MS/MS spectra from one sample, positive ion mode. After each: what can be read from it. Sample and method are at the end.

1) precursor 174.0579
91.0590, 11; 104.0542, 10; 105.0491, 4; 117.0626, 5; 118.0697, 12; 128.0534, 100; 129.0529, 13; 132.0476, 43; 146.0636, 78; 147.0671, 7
Ion formula probably C7H12NO2S+. (p = 0.51). It comes off at 3.1 min.
Peak assignments: 91.0590 C4H11S+ (C3HNO2 lost) | 104.0542 C4H10NS+ (C3H2O2 lost) | 118.0697 C5H12NS+ (C2O2 lost) | 128.0534 C6H10NS+ (CH2O2 lost) | 132.0476 C5H10NOS+ (C2H2O lost) | 146.0636 C6H12NOS+ (CO lost)
Ranked candidates for C7H13NO3S [M+H-H2O]+: N-acetyl-dl-methionine, CSCCC(NC(C)=O)C(=O)O 0.21 | other 0.79

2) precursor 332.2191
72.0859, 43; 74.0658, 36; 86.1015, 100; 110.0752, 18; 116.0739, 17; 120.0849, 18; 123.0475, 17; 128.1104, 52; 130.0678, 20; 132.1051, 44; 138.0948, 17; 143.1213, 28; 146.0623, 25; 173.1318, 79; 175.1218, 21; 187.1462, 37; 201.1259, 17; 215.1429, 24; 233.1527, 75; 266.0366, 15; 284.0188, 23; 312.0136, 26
Ion formula probably C15H30N3O5+. Some main peaks are unassigned, so the spectrum may be mixed. It comes off at 3.1 min.

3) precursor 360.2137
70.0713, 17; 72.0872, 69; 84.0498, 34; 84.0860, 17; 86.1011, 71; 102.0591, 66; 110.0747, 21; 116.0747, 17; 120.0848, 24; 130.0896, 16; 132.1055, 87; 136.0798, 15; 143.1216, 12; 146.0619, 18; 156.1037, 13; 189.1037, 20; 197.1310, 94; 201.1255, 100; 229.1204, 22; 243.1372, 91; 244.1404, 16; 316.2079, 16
Likely formula C16H29N3O6 ([M+H]+, ion C16H30N3O6+). Some main peaks are unassigned, so the spectrum may be mixed. It comes off at 3.1 min.

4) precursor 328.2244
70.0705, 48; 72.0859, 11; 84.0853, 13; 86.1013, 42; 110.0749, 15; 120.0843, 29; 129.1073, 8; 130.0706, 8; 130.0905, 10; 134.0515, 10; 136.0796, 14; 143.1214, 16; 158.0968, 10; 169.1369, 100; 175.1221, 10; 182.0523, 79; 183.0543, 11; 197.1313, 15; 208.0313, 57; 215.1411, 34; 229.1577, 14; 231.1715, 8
Ion formula probably C16H30N3O4+. Some main peaks are unassigned, so the spectrum may be mixed. It comes off at 3.1 min.

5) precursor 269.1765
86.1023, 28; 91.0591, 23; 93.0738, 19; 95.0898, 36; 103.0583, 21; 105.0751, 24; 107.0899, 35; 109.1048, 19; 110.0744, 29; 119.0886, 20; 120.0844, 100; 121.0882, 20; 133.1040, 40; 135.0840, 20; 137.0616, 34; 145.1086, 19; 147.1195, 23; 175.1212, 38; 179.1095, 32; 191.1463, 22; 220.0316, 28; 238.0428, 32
Ion formula probably C15H25O4+. A better scan would help confirm this. Some main peaks are unassigned, so the spectrum may be mixed. It comes off at 3.1 min.

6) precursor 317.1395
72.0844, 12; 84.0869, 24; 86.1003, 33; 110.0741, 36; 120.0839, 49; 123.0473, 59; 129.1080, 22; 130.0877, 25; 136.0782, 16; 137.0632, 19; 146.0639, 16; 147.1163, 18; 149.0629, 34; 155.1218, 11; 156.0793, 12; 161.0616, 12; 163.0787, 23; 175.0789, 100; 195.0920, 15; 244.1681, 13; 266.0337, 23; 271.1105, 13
The ion is C18H21O5+. A better scan would help confirm this. Some main peaks are unassigned, so the spectrum may be mixed. It comes off at 3.2 min.

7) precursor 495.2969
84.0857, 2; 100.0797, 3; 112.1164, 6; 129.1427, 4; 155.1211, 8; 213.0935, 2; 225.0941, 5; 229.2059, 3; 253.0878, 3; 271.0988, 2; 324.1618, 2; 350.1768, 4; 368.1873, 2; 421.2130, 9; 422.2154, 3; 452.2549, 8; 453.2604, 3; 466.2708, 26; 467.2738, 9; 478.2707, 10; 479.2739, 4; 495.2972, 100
Likely formula C28H38N4O4 ([M+H]+, ion C28H39N4O4+). Likely class: Macrolactams. (p = 0.77). It comes off at 3.2 min.
Peak assignments: 213.0935 C14H13O2+ | 225.0941 C15H13O2+ | 253.0878 C16H13O3+ | 324.1618 C20H22NO3+ | 350.1768 C22H24NO3+ | 368.1873 C22H26NO4+ | 421.2130 C25H29N2O4+ (C3H10N2 lost) | 452.2549 C26H34N3O4+ (C2H5N lost) | 466.2708 C27H36N3O4+ (CH3N lost) | 478.2707 C28H36N3O4+ (NH3 lost) | 495.2972 C28H39N4O4+ precursor
Ranked candidates for C28H38N4O4 [M+H]+: O=C1CC2NCCCNCCCCN(CCCN1)C(=O)CCc1ccc(O)c(c1)Oc1ccc2cc1 (in silico) 0.17 | other 0.83

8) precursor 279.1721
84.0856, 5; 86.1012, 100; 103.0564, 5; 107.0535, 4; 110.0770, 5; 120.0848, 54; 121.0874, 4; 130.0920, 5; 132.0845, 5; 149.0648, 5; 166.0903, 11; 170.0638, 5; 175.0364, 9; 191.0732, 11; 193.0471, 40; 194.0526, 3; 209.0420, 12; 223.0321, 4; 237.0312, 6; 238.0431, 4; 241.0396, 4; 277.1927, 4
Ion formula probably C15H23N2O3+. A better scan would help confirm this. Some main peaks are unassigned, so the spectrum may be mixed. It comes off at 3.2 min.

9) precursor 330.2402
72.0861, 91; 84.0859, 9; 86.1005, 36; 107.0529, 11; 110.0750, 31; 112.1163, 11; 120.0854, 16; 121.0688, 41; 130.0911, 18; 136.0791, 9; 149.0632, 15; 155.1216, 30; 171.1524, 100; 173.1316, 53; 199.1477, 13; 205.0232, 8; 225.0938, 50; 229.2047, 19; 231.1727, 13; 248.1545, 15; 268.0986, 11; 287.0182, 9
Ion formula probably C16H32N3O4+. Some main peaks are unassigned, so the spectrum may be mixed. It comes off at 3.3 min.

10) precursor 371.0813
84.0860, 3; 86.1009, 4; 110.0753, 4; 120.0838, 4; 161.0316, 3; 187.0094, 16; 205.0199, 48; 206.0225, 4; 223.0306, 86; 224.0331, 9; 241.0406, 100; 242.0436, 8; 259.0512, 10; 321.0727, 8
Likely metal adduct ion. A better scan would help confirm this. (p = 0.76). It comes off at 3.3 min.

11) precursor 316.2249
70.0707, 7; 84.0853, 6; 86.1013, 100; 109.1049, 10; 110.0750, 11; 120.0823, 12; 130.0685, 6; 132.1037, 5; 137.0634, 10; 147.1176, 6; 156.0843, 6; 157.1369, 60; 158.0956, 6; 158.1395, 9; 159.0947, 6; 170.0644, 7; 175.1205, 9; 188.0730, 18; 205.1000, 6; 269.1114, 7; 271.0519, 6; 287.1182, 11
Ion formula probably C15H30N3O4+. A better scan would help confirm this. Some main peaks are unassigned, so the spectrum may be mixed. It comes off at 3.3 min.

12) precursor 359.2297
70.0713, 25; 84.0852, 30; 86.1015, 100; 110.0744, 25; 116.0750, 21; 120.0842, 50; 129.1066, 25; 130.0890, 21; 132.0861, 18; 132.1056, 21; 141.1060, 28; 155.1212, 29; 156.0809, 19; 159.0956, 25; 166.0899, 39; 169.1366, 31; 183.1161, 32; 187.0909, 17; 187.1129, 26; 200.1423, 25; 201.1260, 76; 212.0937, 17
Ion formula probably C16H31N4O5+. A better scan would help confirm this. Some main peaks are unassigned, so the spectrum may be mixed. It comes off at 3.3 min.

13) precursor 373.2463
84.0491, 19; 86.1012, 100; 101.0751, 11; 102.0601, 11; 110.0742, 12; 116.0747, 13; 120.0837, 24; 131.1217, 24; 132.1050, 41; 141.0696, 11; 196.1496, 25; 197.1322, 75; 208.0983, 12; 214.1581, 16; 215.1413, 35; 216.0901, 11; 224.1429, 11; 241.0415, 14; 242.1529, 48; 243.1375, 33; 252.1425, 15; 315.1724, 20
Likely formula C17H32N4O5 ([M+H]+, ion C17H33N4O5+). Some main peaks are unassigned, so the spectrum may be mixed. It comes off at 3.4 min.

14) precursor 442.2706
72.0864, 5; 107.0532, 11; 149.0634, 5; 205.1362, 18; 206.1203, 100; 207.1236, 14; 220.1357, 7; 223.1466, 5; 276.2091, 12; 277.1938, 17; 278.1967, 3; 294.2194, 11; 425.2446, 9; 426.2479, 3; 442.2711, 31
Likely formula C25H35N3O4 ([M+H]+, ion C25H36N3O4+). Likely class: Phenols. (p = 0.88). It comes off at 3.4 min.
Peak assignments: 205.1362 C12H17N2O+ | 206.1203 C12H16NO2+ | 220.1357 C13H18NO2+ | 223.1466 C12H19N2O2+ | 276.2091 C16H26N3O+ | 277.1938 C16H25N2O2+ | 294.2194 C16H28N3O2+ | 425.2446 C25H33N2O4+ (NH3 lost) | 442.2711 C25H36N3O4+ precursor
Ranked candidates for C25H35N3O4 [M+H]+: NCCCCN(CCCNC(=O)CCc1ccc(O)cc1)C(=O)CCc1ccc(O)cc1 (in silico) 0.11 | O=C(CCc1ccc(O)cc1)NCCCCNCCCNC(=O)CCc1ccc(O)cc1 (in silico) 0.05 | other 0.84

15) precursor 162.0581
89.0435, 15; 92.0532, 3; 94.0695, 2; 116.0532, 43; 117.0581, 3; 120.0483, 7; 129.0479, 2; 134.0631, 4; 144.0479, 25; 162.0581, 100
Likely formula C6H11NO2S ([M+H]+, ion C6H12NO2S+). (p = 0.73). It comes off at 3.4 min.
Peak assignments: 89.0435 C4H9S+ (C2H3NO2 lost) | 92.0532 C3H10NS+ (C3H2O2 lost) | 116.0532 C5H10NS+ (CH2O2 lost) | 120.0483 C4H10NOS+ (C2H2O lost) | 144.0479 C6H10NOS+ (H2O lost) | 162.0581 C6H12NO2S+ precursor

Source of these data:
Sample origin: Mus musculus
MS platform: impact
Study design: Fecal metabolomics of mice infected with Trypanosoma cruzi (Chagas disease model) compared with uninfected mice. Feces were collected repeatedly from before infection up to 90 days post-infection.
This injection: treatment: uninfected control; time: day 10 post-infection; health: healthy; latitude and longitude as deposited: 32.84 N, 117.26 W; material: feces; infection phase: post; extract: 50% methanol; method: LC-MS C18 positive ESI, maXis Impact
